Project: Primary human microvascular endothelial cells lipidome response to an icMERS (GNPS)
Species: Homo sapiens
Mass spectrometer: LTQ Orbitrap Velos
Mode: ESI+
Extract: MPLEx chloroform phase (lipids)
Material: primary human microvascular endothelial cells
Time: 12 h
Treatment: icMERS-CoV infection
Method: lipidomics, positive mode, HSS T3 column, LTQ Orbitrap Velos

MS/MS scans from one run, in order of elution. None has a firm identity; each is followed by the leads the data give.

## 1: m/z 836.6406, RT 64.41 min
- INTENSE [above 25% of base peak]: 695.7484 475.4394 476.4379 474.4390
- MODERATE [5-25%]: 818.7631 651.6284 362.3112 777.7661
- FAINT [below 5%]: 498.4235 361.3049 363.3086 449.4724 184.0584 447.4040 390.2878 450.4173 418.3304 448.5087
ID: Ion formula probably C49H89NO7P+. The selected precursor is its M+2 isotope peak. (p = 0.65)

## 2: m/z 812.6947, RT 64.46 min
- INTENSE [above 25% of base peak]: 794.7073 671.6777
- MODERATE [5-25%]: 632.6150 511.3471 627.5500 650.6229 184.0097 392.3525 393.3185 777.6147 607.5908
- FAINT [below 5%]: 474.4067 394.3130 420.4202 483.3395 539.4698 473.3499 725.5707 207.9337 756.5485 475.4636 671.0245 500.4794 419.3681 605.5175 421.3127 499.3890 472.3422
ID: Ion formula probably C48H94NO8+. This scan alone may not settle the call. Much of the strong signal is not assigned to this ion.

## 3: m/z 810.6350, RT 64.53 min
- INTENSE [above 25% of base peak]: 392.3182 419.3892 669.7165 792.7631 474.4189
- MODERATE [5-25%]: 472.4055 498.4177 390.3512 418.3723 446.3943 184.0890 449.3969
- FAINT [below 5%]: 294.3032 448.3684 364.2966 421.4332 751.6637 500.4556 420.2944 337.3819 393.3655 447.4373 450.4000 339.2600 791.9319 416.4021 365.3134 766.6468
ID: Ion formula probably C47H89NO7P+. Likely class: Glycerophospholipids. This scan alone may not settle the call. (p = 0.78).
Peak formulas, by exact mass: 419.3892: C28H51O2+; 449.3969: C29H53O3+

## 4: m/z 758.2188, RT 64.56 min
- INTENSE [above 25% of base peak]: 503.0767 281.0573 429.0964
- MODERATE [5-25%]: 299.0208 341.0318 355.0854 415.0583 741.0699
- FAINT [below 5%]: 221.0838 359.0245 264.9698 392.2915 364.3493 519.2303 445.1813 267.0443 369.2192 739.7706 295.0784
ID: Likely siloxane background ion. This scan alone may not settle the call. (p = 0.93)

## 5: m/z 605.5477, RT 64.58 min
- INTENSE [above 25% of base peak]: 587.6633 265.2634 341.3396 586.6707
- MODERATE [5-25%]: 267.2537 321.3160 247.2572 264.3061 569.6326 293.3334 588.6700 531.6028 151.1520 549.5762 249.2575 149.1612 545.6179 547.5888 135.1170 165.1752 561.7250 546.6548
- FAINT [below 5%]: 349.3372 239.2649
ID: Ion formula probably C39H73O4+.

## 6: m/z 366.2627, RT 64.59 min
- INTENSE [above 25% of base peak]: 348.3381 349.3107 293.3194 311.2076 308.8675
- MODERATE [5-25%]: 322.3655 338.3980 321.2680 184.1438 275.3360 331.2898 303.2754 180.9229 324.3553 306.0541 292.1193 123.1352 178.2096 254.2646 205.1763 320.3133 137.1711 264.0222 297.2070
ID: Ion formula probably C21H36NO4+. This scan alone may not settle the call.

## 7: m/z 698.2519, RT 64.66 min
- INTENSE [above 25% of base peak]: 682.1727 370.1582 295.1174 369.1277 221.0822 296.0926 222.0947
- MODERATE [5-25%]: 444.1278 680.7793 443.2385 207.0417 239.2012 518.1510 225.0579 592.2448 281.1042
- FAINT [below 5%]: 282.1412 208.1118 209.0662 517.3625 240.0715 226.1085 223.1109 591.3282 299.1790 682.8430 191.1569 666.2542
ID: Likely siloxane background ion. This scan alone may not settle the call. (p = 0.93)

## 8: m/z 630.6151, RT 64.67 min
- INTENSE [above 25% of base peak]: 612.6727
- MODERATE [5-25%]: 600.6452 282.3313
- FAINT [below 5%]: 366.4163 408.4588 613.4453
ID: Ion formula C42H80NO2+; adduct and structure open. This scan alone may not settle the call. Much of the strong signal is not assigned to this ion.

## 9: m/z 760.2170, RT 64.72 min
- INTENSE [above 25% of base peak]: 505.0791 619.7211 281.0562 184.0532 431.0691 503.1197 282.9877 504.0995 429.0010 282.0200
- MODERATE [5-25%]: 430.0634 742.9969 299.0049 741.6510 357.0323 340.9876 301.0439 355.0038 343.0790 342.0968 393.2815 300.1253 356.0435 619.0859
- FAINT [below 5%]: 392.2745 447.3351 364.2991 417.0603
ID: Likely siloxane background ion. This scan alone may not settle the call. (p = 0.93)

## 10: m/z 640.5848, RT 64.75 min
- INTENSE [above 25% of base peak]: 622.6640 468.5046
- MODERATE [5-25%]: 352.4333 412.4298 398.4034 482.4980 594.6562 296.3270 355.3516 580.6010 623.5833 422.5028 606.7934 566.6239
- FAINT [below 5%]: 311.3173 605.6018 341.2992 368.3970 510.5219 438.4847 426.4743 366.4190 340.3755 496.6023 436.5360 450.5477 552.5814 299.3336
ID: Ion formula probably C39H78NO5+. Much of the strong signal is not assigned to this ion.

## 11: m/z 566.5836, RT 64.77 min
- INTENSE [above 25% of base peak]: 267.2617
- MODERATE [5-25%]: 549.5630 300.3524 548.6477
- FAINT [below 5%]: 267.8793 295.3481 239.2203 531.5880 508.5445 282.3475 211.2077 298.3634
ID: Ion formula probably C37H76NO2+. Much of the strong signal is not assigned to this ion.

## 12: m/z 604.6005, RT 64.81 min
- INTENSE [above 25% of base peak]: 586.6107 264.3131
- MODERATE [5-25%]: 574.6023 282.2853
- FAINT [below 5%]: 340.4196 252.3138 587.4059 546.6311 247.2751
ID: Ion formula C40H78NO2+; adduct and structure open. This scan alone may not settle the call. Much of the strong signal is not assigned to this ion.

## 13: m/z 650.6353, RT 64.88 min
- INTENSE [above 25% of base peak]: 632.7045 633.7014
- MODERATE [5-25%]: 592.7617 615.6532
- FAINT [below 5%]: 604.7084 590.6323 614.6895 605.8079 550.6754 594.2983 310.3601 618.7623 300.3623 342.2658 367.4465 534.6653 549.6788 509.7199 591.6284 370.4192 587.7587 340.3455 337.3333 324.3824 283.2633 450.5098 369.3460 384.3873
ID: Likely inorganic or metal-containing ion. (p = 0.65)

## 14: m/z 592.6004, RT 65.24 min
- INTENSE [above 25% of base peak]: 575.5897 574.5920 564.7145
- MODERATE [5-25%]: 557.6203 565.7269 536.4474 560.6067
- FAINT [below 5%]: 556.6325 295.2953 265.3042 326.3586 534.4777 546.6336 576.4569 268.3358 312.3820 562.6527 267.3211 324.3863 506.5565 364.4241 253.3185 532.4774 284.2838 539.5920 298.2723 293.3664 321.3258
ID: Ion formula probably C39H78NO2+.

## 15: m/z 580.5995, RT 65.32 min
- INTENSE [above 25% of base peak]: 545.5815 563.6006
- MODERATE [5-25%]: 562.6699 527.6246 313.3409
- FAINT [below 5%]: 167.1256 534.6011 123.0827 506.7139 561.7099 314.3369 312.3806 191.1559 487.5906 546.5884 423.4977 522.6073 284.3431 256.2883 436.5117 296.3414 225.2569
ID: Ion formula probably C38H78NO2+. This scan alone may not settle the call. Much of the strong signal is not assigned to this ion.

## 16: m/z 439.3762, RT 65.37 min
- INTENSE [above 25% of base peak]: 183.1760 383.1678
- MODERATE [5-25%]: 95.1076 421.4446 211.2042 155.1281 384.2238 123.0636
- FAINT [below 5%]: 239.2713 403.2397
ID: Ion formula probably C27H51O4+.

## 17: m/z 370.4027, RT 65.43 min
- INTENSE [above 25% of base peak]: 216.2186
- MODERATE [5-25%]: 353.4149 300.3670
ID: Ion formula C24H52NO+; adduct and structure open. This scan alone may not settle the call.

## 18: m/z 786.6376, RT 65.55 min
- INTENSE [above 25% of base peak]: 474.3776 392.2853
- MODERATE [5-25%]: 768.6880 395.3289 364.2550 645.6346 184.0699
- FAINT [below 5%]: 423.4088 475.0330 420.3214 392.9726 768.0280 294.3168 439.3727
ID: Ion formula C45H89NO7P+; adduct and structure open. This scan alone may not settle the call.

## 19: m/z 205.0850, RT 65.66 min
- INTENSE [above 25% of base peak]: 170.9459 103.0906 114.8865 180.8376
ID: Ion formula probably C12H13O3+. This scan alone may not settle the call.
